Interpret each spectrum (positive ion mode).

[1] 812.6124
high [over 40%]: [184.0723 [C5H15NO4P+]]
mid [10 to 40%]: [185.0780	810.5979]
low [up to 10%]: [124.9963	146.9804	812.6033]
Call: Probably PC 38:3, C46H86NO8P, as [M+H]+. Estimated probability 0.87. Retention time: 11.7 min.

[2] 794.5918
high [over 40%]: [184.0717 [C5H15NO4P+]]
mid [10 to 40%]: [146.9860	650.5102 [C35H73NO7P+]	651.5257 [C36H76O7P+]	653.5430 [C36H78O7P+]	654.5410 [C35H77NO7P+]	735.5338	792.5637	794.5914 [precursor]]
low [up to 10%]: [121.0999 [C9H13+]	124.9987 [C2H6O4P+]	145.0999 [C11H13+]	148.9879	152.1529	161.1343	164.0043	184.0439 [C4H10NO7+]	201.1621 [C15H21+]	351.2242	354.2893	367.3174 [C23H43O3+]	415.9376	457.2285	459.2644	518.1362	584.3710	612.4998	623.5829	629.3963	630.5602 [C37H76NO6+]	652.5590 [C36H79NO6P+]	655.5767 [C40H80O4P+]	730.3155	735.4840	780.5552	792.0200]
Call: A weak lead: PC 34:0;O2, C42H84NO10P, [M+H]+. Estimated probability 0.66. Retention time: 13.9 min.

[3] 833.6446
high [over 40%]: [184.0735	775.5591]
mid [10 to 40%]: [146.9833 [C4H4O4P+]	300.2948	563.5357	649.5153	650.5775	651.5059 [C39H72O5P+]	651.5799	707.5101 [C40H72N2O6P+]	766.5469	768.5793 [C48H81O5P+•]	771.8411	773.5123	774.5102	774.5659	776.6257 [C47H87NO5P+ (C2H3NO lost)]	829.5445]
low [up to 10%]: [86.0993	163.1491	186.0742	265.2805	267.0045	267.1184	275.9632	280.2513	341.3030 [C21H41O3+]	505.3324	552.2585	627.5364	686.3569	696.4149	703.2383	776.5694	799.9824	807.6281 [C47H88N2O6P+ (C2H2 lost)]]
Call: A weak lead: SM 44:5;O3, C49H91N2O7P, [M+H-H2O]+. This scan alone may not settle the call. Estimated probability 0.69. Retention time: 12.6 min.

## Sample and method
Sample origin: Mus musculus
Mass spectrometer: maXis
Preparation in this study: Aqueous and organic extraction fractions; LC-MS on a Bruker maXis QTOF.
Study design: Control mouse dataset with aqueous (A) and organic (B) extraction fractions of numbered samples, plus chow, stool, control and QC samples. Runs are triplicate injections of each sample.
Extract: aqueous
Study: Mouse dataset
Repository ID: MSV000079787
